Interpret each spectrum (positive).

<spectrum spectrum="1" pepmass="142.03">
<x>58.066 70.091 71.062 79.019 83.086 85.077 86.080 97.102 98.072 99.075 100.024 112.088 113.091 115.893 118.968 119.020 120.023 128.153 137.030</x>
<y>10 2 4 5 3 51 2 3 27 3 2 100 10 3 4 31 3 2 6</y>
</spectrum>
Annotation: No confident match or formula. RT = 21.6 min

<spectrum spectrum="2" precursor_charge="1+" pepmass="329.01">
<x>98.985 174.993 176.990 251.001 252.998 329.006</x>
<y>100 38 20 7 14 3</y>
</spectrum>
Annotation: Unassigned. RT = 19.6 min

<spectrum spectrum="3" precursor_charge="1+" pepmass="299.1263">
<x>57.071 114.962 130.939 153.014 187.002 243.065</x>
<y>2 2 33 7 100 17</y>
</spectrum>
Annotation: Unassigned. RT = 18.4 min

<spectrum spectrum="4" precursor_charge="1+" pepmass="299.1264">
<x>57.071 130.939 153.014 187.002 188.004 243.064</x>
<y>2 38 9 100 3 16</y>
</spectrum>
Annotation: No annotation. RT = 17.6 min

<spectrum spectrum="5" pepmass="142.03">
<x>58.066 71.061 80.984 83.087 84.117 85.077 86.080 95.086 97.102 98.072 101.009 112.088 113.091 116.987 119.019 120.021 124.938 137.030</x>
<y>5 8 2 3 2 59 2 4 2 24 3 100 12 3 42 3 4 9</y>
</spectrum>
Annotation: Unknown. RT = 17.9 min

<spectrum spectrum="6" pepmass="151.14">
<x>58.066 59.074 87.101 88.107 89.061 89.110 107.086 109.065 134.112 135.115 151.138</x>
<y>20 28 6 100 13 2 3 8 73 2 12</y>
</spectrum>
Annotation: Unassigned. RT = 21.7 min

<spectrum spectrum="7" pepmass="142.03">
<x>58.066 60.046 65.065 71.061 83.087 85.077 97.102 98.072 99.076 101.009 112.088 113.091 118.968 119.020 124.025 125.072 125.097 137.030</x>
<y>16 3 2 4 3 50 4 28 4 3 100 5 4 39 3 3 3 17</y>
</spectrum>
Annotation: No confident match or formula. RT = 23.4 min

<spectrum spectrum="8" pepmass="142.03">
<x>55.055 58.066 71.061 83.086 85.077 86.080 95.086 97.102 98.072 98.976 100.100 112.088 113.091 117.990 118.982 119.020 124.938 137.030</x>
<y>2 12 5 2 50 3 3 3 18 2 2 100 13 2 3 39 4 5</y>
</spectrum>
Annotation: No annotation. RT = 19.5 min

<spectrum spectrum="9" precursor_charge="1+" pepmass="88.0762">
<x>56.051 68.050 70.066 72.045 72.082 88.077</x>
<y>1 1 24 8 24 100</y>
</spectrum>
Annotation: By mass alone: 72.082 C4H10N+, 72.045 C3H6NO+, 70.066 C4H8N+. Commonly read as 70.066 (proline immonium), though other structures fit. RT = 21.2 min

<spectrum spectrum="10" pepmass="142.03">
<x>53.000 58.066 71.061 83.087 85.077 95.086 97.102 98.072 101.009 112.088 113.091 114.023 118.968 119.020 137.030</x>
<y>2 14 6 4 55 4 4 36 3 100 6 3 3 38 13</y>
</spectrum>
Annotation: Unassigned. RT = 23.0 min

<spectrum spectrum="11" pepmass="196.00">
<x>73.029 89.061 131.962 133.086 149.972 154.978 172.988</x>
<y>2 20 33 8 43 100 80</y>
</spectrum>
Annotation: Likely inorganic or metal-containing ion. Confidence 0.80. RT = 20.9 min

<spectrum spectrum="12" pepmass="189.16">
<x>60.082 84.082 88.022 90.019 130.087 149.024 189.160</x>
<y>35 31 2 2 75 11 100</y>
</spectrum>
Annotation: By mass alone: 130.087 C6H12NO2+, 84.082 C5H10N+. Commonly read as 84.082 (lysine or pipecolate immonium), though other structures fit. RT = 17.2 min

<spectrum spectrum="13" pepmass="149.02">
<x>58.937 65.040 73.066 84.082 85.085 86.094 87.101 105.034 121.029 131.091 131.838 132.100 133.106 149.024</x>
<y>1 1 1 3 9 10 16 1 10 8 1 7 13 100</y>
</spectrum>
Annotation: By mass alone: 65.040 C5H5+. RT = 20.8 min

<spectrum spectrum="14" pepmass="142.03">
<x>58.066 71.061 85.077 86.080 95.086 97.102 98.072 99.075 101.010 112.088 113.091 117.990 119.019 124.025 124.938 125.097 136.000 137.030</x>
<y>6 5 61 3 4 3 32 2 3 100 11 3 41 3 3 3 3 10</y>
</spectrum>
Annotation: Unknown. RT = 18.3 min

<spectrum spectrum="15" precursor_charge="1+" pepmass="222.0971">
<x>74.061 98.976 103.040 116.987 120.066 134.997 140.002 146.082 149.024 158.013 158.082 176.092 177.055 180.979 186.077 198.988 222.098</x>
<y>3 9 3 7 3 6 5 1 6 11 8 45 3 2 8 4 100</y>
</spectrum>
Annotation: By mass alone: 158.082 C7H12NO3+, 120.066 C4H10NO3+, 103.040 C4H7O3+, 74.061 C3H8NO+. RT = 17.2 min

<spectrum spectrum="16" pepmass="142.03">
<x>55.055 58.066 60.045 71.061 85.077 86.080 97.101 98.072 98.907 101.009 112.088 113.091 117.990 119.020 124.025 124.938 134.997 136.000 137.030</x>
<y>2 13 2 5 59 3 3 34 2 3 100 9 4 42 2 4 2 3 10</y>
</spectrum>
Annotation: Unassigned. RT = 19.0 min

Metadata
Source: Avena barbata
Mass spectrometer: Q Exactive
Preparation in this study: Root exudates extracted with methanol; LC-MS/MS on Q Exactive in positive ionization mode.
Sample: material: root exudate; extract: methanol; method: positive mode, MS/MS, Q Exactive; time: 3 weeks; setting: hydroponic culture
Dataset: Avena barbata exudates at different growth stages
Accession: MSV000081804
